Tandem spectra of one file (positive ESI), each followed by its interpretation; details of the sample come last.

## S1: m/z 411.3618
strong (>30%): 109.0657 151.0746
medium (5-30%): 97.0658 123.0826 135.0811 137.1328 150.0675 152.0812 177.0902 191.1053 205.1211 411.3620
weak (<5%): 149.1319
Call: Best ion formula, uncertain: C29H47O+. This ion alone may not settle the call. Eluted at 10.8 min.

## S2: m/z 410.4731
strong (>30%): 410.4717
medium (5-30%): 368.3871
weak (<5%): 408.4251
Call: Best ion formula, uncertain: C28H60N+. A better scan would help confirm this. Eluted at 10.9 min.

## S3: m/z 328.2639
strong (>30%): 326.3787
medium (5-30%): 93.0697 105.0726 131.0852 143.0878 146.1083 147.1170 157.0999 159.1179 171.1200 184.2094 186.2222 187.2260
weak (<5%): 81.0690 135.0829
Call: Fragments with one fitting formula: 147.1170 C11H15+, 131.0852 C10H11+, 93.0697 C7H9+. Eluted at 8.0 min.

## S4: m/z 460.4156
strong (>30%): 121.0648 [C8H9O+]
medium (5-30%): 122.0666 138.0911 [C8H12NO+] 201.1145 216.1398 460.4195 [C30H54NO2+ (precursor)]
Call: [M+H]+ of C30H53NO2; probably N-Docosanoyltyramine, CCCCCCCCCCCCCCCCCCCCCC(=O)NCCc1ccc(O)cc1 or a near isomer. Likely class: Phenols. Confidence 0.82. Eluted at 10.3 min.
Chance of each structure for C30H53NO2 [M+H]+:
N-Docosanoyltyramine, CCCCCCCCCCCCCCCCCCCCCC(=O)NCCc1ccc(O)cc1, p=0.49
something else, p=0.51

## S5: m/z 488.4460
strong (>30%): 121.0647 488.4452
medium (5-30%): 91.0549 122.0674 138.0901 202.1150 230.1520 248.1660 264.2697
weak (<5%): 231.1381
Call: Candidate ion formulas, none certain: C32H58NO2+, score 0.78. If right, neutral C32H57NO2, [M+H]+. If C32H58NO2+: assigned ions: 264.2697 C18H34N+, 231.1381 C15H19O2+, 121.0647 C8H9O+, 91.0549 C7H7+. Eluted at 10.8 min.

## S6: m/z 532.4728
strong (>30%): 532.4725 [C34H62NO3+ (precursor)]
medium (5-30%): 390.3718 [C26H48NO+] 514.4620 [C34H60NO2+ (loss of H2O)] 515.4653
weak (<5%): 125.0965 [C8H13O+] 391.3782 486.4691 516.4672
Call: Best ion formula, uncertain: C34H62NO3+. Confidence 0.73. Eluted at 11.8 min.

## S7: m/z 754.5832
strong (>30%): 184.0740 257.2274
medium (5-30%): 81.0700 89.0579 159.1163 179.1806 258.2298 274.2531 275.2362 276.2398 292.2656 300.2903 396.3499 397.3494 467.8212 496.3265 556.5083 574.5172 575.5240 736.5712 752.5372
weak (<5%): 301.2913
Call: Mass differences fit H2O to 736.5712, C6H12O6 to 574.5172. Fragments with one fitting formula: 159.1163 C12H15+, 81.0700 C6H9+. Eluted at 10.4 min.

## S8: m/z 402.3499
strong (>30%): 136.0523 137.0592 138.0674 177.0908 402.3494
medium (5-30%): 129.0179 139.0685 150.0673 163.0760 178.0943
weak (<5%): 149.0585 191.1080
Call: Candidate ion formulas, none certain: C23H49NO2P+, score 0.16. Eluted at 10.6 min.

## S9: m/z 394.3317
strong (>30%): 86.0966 [C5H12N+] 132.1015 [C6H14NO2+]
medium (5-30%): 95.0853 [C7H11+] 109.1000 121.1013 [C9H13+] 123.1172 [C9H15+] 133.1034
weak (<5%): 147.1180 161.1315 [C12H17+]
Call: Tentatively the lipid FA 18:2 amide of leucine (C24H43NO3, [M+H]+). Confidence 0.64. Eluted at 8.6 min.

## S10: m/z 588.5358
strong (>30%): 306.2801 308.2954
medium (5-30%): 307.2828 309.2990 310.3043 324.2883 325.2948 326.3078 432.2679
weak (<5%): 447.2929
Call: Candidate ion formulas, none certain: C38H70NO3+, score 0.75. If right, neutral C38H69NO3, [M+H]+. If C38H70NO3+: fragments: 324.2883 C20H38NO2+, 308.2954 C20H38NO+, 306.2801 C20H36NO+. Eluted at 11.9 min.

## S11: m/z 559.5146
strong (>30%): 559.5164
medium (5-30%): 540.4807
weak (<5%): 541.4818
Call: Composition C34H68N2NaO2+; not identified further. This ion alone may not settle the call. Eluted at 11.9 min.

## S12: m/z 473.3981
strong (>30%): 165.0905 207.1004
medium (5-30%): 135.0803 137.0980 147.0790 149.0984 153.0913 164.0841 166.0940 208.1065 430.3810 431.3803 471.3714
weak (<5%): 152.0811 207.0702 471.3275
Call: Fragments with one fitting formula: 153.0913 C9H13O2+, 135.0803 C9H11O+. Eluted at 11.4 min.

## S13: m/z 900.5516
strong (>30%): 146.9822 [C2H5NaO4P+] 717.4866 718.4911 841.4767 [C49H71NaO8P+ (loss of C3H9N)] 842.4785 900.5546 [C52H80NNaO8P+ (precursor)]
medium (5-30%): 184.0697 305.9802 599.5037 [C39H67O4+] 600.4980 601.5168 603.5298 [C37H72NaO4+] 695.4999 696.5082 719.4921 843.4822
weak (<5%): 86.0980 135.1154 513.2457 550.3271 604.5518
Call: Probably PC 44:12, C52H80NO8P, as [M+Na]+. Confidence 0.84. Eluted at 10.4 min.

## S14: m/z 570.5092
strong (>30%): 262.2531 [C18H32N+] 280.2639 [C18H34NO+] 298.2749 [C18H36NO2+] 552.4983 [C34H66NO4+ (loss of H2O)] 553.5026
medium (5-30%): 119.0855 [C9H11+] 133.1022 135.1161 [C10H15+] 245.2269 [C18H29+] 250.2534 [C17H32N+] 263.2524 264.2430 268.2621 272.2569 281.2673 299.2756 316.2855 [C18H38NO3+] 516.4774 [C34H62NO2+ (loss of 3 H2O)] 534.4882 [C34H64NO3+ (loss of 2 H2O)] 535.4906 554.5054 570.5077 [C34H68NO5+ (precursor)]
Call: Ion C34H68NO5+, likely [M+H]+ of C34H67NO5; structure open. Confidence 0.99. Eluted at 10.3 min.

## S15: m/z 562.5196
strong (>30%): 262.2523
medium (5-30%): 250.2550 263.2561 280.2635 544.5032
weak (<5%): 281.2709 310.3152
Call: Candidate ion formulas, none certain: C36H68NO3+, score 0.48. Eluted at 11.0 min.

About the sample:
Source given for the study: food metagenome
MS platform: maXis
Preparation in this study: Ethanol extraction of food samples; C18 reversed-phase UHPLC, Bruker maXis Impact QTOF, positive-mode data-dependent LC-MS/MS.
Run details: food description: mazuri flamingo breeder diet 39; extract: ethanol; method: C18 RP-UHPLC, positive mode LC-MS/MS, Bruker maXis Impact; material: Grain_mixtures_zoo_foods_other_plant
Dataset: GFOP - Food - Plate22 grain complex
Accession: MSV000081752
